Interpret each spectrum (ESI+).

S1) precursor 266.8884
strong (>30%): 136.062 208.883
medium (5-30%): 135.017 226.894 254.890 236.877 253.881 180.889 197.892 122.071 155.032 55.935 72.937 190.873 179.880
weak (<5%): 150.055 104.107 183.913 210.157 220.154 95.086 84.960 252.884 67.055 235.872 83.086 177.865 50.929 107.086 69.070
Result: Reads as inorganic or metal-containing ion. The spectrum may be mixed. Retention 2.5 min. Collision energy 40.

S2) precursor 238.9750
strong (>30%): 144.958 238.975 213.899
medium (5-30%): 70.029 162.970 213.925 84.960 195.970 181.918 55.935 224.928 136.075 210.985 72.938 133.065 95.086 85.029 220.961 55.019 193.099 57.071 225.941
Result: Reads as inorganic or metal-containing ion. Retention 2.5 min. Collision energy 40.

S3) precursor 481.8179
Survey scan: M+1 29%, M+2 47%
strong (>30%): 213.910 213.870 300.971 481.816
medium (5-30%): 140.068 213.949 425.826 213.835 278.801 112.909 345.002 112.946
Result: Reads as inorganic or metal-containing ion. Retention 2.5 min. Collision energy 40.

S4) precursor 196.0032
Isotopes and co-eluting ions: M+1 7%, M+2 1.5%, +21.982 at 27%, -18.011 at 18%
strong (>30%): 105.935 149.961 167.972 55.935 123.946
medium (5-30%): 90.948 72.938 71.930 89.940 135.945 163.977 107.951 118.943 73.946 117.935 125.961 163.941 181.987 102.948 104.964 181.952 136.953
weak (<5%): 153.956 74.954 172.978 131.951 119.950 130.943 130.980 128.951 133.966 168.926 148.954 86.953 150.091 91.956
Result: Reads as inorganic or metal-containing ion. Retention 2.5 min. Collision energy 40.

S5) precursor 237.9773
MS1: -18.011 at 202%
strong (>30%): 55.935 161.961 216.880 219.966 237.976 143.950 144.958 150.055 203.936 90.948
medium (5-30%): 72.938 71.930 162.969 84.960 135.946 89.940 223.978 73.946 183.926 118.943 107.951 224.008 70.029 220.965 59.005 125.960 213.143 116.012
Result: Reads as inorganic or metal-containing ion. Retention 2.5 min. Collision energy 40.

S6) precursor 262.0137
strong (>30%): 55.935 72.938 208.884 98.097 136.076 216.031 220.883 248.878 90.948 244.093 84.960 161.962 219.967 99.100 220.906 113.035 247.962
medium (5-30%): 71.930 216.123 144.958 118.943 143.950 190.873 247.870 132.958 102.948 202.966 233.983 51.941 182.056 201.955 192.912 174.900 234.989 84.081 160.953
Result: Reads as inorganic or metal-containing ion. The spectrum may be mixed. Retention 2.5 min. Collision energy 40.

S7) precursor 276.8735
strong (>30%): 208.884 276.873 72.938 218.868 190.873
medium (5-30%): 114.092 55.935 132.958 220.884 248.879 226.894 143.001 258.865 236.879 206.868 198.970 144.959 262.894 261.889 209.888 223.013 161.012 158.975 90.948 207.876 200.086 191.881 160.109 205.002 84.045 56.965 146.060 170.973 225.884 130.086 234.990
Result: Reads as inorganic or metal-containing ion. The spectrum may be mixed. Retention 2.5 min. Collision energy 40.

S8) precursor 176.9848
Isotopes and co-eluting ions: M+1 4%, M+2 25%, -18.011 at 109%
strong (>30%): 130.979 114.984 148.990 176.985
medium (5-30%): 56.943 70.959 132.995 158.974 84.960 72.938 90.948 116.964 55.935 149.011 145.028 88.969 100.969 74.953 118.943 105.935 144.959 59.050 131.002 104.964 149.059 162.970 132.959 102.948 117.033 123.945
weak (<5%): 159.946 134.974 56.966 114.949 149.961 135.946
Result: Reads as inorganic or metal-containing ion. Retention 2.5 min. Collision energy 40.

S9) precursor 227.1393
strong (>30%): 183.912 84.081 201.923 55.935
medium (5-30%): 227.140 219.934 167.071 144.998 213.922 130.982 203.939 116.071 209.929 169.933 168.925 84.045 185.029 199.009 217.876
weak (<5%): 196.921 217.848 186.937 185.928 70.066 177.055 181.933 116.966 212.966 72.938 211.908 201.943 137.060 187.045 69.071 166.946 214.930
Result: Ion formula probably C11H19N2O3+. The call may need more than this one scan. Much of the strong signal is not assigned to this ion. The spectrum may be mixed. Retention 2.5 min. Collision energy 40.

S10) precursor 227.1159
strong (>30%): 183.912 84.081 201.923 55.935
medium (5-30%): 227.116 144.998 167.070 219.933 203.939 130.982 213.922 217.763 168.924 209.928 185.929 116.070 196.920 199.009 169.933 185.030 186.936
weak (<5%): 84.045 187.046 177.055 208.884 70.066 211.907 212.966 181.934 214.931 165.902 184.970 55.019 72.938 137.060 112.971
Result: Ion formula C12H16N2NaO+; adduct and structure open. This ion alone may not settle the call. Much of the strong signal is not assigned to this ion. The spectrum may be mixed. Retention 2.5 min. Collision energy 40.

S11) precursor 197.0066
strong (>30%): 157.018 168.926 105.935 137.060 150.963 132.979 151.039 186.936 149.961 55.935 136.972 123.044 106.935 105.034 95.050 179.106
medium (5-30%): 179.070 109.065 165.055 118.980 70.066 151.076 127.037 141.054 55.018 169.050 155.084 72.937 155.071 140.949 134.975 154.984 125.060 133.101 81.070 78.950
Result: Small ions: 55.018 C3H3O+. The spectrum may be mixed. Retention 2.5 min. Collision energy 40.

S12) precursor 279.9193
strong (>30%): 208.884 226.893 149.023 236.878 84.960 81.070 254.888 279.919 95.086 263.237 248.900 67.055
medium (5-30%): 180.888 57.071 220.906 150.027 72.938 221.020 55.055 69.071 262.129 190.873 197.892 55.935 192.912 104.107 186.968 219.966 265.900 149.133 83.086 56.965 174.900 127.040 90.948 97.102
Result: Small ions: 69.071 C5H9+, 67.055 C5H7+, 57.071 C4H9+, 55.055 C4H7+. The spectrum may be mixed. Retention 2.5 min. Collision energy 40.

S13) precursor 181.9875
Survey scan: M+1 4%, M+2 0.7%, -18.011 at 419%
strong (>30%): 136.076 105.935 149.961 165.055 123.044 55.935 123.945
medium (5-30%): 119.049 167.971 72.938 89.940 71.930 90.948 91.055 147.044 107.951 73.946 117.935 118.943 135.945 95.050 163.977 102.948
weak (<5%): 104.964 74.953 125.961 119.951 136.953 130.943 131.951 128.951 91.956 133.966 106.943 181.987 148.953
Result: Reads as inorganic or metal-containing ion. Retention 2.5 min. Collision energy 40.

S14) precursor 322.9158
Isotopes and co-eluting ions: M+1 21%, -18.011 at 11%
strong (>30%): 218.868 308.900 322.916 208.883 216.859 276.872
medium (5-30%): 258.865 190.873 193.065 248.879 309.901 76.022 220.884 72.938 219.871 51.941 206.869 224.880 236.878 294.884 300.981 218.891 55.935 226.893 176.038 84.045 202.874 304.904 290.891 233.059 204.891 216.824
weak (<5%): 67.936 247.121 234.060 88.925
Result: Reads as inorganic or metal-containing ion. Retention 2.5 min. Collision energy 40.

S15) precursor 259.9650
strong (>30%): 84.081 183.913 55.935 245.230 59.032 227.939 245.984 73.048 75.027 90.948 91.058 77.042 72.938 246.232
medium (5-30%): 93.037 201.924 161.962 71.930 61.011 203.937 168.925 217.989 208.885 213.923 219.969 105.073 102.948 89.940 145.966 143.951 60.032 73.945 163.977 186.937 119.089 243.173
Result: Mass differences fit CH4O to 227.939. The spectrum may be mixed. Retention 2.5 min. Collision energy 40.

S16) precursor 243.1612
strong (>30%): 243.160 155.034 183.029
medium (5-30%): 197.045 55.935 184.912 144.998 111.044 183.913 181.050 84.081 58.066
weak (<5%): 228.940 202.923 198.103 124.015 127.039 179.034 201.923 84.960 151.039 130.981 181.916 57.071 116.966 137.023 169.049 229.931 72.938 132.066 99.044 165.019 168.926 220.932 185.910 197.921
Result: Ion formula probably C12H21N2O3+. What was isolated is the M+2 isotope of that ion. The spectrum may be mixed. Retention 2.5 min. Collision energy 40.

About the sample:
Species: Triticum aestivum
MS platform: Thermo Q Exactive HF-X Orbitrap
Extract: 80% methanol
Material: grain
Strain: Zhoumai 22
Method: positive polarity, C18
Run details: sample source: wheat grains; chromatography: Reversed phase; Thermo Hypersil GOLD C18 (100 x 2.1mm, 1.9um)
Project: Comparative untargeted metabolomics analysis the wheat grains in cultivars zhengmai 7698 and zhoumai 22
